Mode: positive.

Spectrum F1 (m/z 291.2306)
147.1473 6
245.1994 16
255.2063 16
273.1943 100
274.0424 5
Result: Composition C19H31O2+; not identified further. This scan alone may not settle the call. Much of the strong signal is not assigned to this ion. Eluted at 1186 s.

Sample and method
Sample origin: Homo sapiens
MS platform: LTQ Orbitrap Velos
Study design: Lipidomics of primary human airway epithelial cells infected with recombinant icMERS-CoV or mock-treated, sampled over a 0 to 48 h time course. The design compares infected with time-matched mock cells to define the host lipid response.
Method: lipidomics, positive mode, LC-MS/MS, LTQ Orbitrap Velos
Material: primary human airway epithelial cells
Time: 48 h
Treatment: icMERS-CoV infection
Extract: MPLEx chloroform/methanol, lipid phase
Title: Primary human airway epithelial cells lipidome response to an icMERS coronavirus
